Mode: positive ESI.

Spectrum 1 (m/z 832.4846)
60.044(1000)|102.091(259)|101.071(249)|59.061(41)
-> Small ions: 101.071 C4H9N2O+, 60.044 C2H6NO+. Eluted at 338 s.

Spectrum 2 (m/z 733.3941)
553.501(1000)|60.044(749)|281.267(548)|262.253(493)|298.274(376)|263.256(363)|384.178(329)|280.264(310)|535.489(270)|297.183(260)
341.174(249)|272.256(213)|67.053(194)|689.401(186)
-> Mass differences fit CO2 to 689.401. Small ions: 67.053 C5H7+, 60.044 C2H6NO+. Eluted at 342 s.

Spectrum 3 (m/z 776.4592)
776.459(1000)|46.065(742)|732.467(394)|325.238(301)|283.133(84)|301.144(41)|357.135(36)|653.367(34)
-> Mass differences fit CO2 to 732.467. Small ions: 46.065 C2H8N+. Eluted at 338 s.

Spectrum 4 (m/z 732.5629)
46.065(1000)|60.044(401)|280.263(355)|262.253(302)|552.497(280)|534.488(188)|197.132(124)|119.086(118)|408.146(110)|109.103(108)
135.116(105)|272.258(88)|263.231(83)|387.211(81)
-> Probably HexCer 34:1;O4, C40H77NO10, as [M+H]+. Eluted at 346 s.
Assigned peaks: 552.497 C34H66NO4+; 534.488 C34H64NO3+; 280.263 C18H34NO+; 272.258 C16H34NO2+; 262.253 C18H32N+; 197.132 C15H17+; 135.116 C10H15+; 119.086 C9H11+; 60.044 C2H6NO+; 46.065 C2H8N+

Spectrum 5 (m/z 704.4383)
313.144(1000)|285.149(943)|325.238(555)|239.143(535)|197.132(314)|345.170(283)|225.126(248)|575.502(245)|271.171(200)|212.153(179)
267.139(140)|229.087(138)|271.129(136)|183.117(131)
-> Not annotated. Eluted at 347 s.

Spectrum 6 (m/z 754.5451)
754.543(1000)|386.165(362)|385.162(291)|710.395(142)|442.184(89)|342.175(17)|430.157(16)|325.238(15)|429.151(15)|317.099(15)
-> Ion formula C40H77NNaO10+; adduct and structure open. This ion alone may not settle the call. Eluted at 339 s.

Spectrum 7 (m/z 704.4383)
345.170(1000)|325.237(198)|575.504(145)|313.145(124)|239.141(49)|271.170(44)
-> Tentative formulas, best first: C39H62NO10+, score 0.25. Eluted at 347 s.

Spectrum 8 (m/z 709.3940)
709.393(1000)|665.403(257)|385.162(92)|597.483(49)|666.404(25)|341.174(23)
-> Tentative formulas, best first: C41H57O10+, score 0.15. Mass differences fit CO2 to 665.403. Eluted at 348 s.

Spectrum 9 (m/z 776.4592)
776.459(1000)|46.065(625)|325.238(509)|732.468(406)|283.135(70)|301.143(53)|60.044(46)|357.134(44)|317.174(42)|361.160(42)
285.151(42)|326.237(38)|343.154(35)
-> Mass differences fit CO2 to 732.468. Small ions: 60.044 C2H6NO+, 46.065 C2H8N+. Eluted at 337 s.

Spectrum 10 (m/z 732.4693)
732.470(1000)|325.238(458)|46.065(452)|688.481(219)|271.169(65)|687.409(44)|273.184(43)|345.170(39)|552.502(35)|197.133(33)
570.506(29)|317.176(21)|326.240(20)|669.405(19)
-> Mass differences fit CO2 to 688.481. Small ions: 46.065 C2H8N+. Eluted at 350 s.

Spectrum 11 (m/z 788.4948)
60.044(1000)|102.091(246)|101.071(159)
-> Small ions: 101.071 C4H9N2O+, 60.044 C2H6NO+. Eluted at 350 s.

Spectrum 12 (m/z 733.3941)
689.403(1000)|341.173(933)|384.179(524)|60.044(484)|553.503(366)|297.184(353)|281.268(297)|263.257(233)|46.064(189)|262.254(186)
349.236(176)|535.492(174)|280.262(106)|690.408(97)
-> Mass differences fit CO2 to 689.403. Small ions: 60.044 C2H6NO+, 46.064 C2H8N+. Eluted at 340 s.

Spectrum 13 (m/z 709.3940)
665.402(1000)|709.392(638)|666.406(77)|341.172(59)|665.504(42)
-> Tentative formulas, best first: C41H57O10+, score 0.19. Mass differences fit CO2 to 665.402. Eluted at 349 s.

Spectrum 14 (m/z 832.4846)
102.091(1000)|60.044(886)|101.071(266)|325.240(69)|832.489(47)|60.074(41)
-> Small ions: 101.071 C4H9N2O+, 60.044 C2H6NO+. Eluted at 338 s.

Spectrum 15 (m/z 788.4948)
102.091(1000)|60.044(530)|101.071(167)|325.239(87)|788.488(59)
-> Small ions: 101.071 C4H9N2O+, 60.044 C2H6NO+. Eluted at 350 s.

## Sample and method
Source: Thapsia garganica
Preparation in this study: Tissues snap frozen, stored at -20C, extracted and analysed by LC-MS on an Agilent 6545 Q-TOF.
Dataset: Thapsia Chemical Defense
Repository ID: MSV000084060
